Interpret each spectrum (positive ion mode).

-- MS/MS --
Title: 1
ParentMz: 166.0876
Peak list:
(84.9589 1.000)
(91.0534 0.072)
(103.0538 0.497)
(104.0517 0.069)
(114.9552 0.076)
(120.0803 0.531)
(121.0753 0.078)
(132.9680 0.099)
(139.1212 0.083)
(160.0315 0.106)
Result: Small ions: 120.0803 C8H10N+, 103.0538 C8H7+. Often a marker: 120.0803 (phenylalanine immonium); isomers are possible. RT 111 s.

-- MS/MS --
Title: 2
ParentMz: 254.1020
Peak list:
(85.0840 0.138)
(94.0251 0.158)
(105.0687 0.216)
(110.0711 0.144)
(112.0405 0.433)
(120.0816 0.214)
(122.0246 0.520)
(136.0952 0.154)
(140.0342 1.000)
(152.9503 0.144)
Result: Tentative composition C12H16NO5+. RT 109 s.

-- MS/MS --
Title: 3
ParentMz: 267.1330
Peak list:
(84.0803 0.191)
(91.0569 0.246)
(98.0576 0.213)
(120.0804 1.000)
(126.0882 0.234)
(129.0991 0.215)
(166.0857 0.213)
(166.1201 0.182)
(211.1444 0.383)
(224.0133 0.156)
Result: Ion C13H19N2O4+, likely [M+H]+ of C13H18N2O4; structure open. Likely class: Carboxylic acids and derivatives. A better scan would help confirm this. Confidence 0.74. RT 116 s.
Fragment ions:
211.1444: C11H19N2O2+ (C2O2 lost)
166.0857: C9H12NO2+
120.0804: C8H10N+
84.0803: C5H10N+

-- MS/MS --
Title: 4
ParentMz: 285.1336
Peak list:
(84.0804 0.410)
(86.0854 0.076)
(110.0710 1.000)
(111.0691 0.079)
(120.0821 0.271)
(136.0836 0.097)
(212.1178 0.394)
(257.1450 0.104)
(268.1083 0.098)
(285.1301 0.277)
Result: Ion C15H17N4O2+, likely [M+H]+ of C15H16N4O2; structure open. A better scan would help confirm this. Confidence 0.73. RT 107 s.
Fragment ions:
268.1083: C15H14N3O2+ (NH3 lost)
212.1178: C13H14N3+ (C2H3NO2 lost)
110.0710: C5H8N3+
84.0804: C5H10N+
Candidates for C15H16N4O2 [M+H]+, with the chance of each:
CYCLO(-HIS-PHE), O=C1NC(Cc2cnc[nH]2)C(=O)NC1Cc1ccccc1 (0.28)
other (0.72)

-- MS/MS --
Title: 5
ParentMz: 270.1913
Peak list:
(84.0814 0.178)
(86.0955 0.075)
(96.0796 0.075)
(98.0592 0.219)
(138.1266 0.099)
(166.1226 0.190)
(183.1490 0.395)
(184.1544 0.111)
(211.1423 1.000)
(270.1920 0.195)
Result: [M+H]+ of C12H23N5O2; a weak lead is cyclo(L-Leu-Arg), CC(C)CC1NC(=O)C(CCCNC(=N)N)NC1=O or something close to it. Likely class: Carboxylic acids and derivatives. Confidence 0.51. RT 97 s.
Fragment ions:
270.1920: C12H24N5O2+ (precursor)
211.1423: C9H17N5O+•
183.1490: C10H19N2O+ (C2H5N3O lost)
166.1226: C10H16NO+
98.0592: C5H8NO+
86.0955: C5H12N+
84.0814: C5H10N+
Candidates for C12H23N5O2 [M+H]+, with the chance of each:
cyclo(L-Leu-Arg), CC(C)CC1NC(=O)C(CCCNC(=N)N)NC1=O (0.44)
CCC(C)C1NC(=O)C(CCCNC(=N)N)NC1=O (in silico) (0.07)
other (0.49)

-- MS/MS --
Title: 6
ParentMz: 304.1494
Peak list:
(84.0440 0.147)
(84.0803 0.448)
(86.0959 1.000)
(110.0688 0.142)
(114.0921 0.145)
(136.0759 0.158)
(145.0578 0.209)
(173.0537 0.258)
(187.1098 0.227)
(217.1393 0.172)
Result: Composition C12H22N3O6+; not identified further. A better scan would help confirm this. Confidence 0.91. RT 107 s.
Fragment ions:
187.1098: C11H13N3+•
136.0759: C8H10NO+
114.0921: C6H12NO+
86.0959: C5H12N+
84.0803: C5H10N+
84.0440: C4H6NO+
Candidates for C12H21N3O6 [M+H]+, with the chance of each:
Asp-Gly-Leu, CC(C)CC(NC(=O)CNC(=O)C(N)CC(=O)O)C(=O)O (0.10)
Asp-Gly-Ile, CCC(C)C(NC(=O)CNC(=O)C(N)CC(=O)O)C(=O)O (0.08)
Leu-Gly-Asp, CC(C)CC(N)C(=O)NCC(=O)NC(CC(=O)O)C(=O)O (0.04)
Gly-Asp-Leu, CC(C)CC(NC(=O)C(CC(=O)O)NC(=O)CN)C(=O)O (0.04)
CC(C)CC(NC(=O)C(N)CC(=O)NCC(=O)O)C(=O)O (in silico) (0.03)
other (0.71)

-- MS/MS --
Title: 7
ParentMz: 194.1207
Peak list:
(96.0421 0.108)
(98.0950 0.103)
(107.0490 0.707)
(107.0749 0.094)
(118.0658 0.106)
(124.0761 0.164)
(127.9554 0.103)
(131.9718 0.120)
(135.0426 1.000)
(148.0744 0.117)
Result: Unknown. RT 104 s.

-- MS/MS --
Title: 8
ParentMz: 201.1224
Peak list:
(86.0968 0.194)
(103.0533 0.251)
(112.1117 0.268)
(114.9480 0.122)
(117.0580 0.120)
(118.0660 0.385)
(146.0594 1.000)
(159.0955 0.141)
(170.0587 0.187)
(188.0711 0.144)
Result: Tentative composition C9H17N2O3+. A better scan would help confirm this. Much of the strong signal is not assigned to this ion. RT 118 s.

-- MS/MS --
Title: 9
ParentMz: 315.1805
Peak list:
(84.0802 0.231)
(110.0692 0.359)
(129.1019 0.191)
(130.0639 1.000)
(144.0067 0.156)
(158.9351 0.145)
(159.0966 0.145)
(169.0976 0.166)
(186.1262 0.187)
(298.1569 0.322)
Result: Tentative composition C17H23N4O2+. A better scan would help confirm this. RT 99 s.

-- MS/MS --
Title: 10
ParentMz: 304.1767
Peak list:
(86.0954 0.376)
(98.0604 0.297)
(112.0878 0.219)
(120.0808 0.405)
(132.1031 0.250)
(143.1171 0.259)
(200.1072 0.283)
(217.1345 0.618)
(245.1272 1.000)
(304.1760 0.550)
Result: [M+H]+ of C15H21N5O2; probably N=C(N)NCCCC1NC(=O)C(Cc2ccccc2)NC1=O or a near isomer. Confidence 0.70. RT 110 s.
Fragment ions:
304.1760: C15H22N5O2+ (precursor)
217.1345: C13H17N2O+ (C2H5N3O lost)
200.1072: C13H14NO+
143.1171: C7H15N2O+
120.0808: C8H10N+
112.0878: C5H10N3+
98.0604: C5H8NO+
86.0954: C5H12N+
Candidates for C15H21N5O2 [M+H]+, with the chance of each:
N=C(N)NCCCC1NC(=O)C(Cc2ccccc2)NC1=O (0.70)
other (0.30)

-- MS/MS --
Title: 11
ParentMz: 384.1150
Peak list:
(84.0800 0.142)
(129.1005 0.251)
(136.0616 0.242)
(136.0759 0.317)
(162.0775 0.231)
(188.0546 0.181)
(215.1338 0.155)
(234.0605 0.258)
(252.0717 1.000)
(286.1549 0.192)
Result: Tentatively S-N6-succinyladenosine, O=C(O)CC(Nc1ncnc2c1ncn2C1OC(CO)C(O)C1O)C(=O)O (C14H17N5O8, [M+H]+). Confidence 0.61. RT 100 s.
Fragment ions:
234.0605: C8H12NO7+
188.0546: C7H10NO5+
162.0775: C7H8N5+
136.0759: C8H10NO+
136.0616: C5H6N5+
84.0800: C5H10N+
Candidates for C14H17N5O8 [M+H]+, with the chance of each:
S-N6-succinyladenosine, O=C(O)CC(Nc1ncnc2c1ncn2C1OC(CO)C(O)C1O)C(=O)O (0.61)
other (0.39)

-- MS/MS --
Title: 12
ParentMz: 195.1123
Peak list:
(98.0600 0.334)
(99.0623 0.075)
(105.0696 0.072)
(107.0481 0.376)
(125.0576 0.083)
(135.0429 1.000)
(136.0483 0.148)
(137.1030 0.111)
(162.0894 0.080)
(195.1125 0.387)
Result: Composition C10H15N2O2+; not identified further. A better scan would help confirm this. RT 125 s.

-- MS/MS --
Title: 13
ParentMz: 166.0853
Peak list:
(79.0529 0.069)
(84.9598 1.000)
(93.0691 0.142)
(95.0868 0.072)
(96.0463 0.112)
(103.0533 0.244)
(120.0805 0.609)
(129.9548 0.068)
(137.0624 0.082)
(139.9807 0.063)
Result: Tentative composition C9H12NO2+. A better scan would help confirm this. Much of the strong signal is not assigned to this ion. RT 112 s.

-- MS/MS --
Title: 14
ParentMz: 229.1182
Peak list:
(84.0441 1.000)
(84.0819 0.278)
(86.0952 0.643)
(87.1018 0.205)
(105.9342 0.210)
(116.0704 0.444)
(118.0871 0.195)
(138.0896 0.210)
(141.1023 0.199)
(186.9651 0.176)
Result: Tentative composition C10H17N2O4+. RT 123 s.

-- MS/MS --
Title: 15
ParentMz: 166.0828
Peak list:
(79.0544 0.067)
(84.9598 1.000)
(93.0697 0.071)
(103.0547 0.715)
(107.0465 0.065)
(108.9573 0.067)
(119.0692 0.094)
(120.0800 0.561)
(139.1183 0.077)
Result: Tentative composition C4H12N3O4+. Possibly formed in the source. Much of the strong signal is not assigned to this ion. RT 110 s.

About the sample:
Instrument: maXis
Study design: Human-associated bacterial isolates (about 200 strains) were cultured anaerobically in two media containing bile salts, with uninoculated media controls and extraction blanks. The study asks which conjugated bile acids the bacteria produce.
This injection: medium: fecal culture medium with bile salts; run type: medium control; strain: Lactobacillus jensenii EX849587VC06; time: 72 h anaerobic incubation; extract: methanol; method: polar C18 reverse phase, positive ESI, maXis Q-ToF
Title: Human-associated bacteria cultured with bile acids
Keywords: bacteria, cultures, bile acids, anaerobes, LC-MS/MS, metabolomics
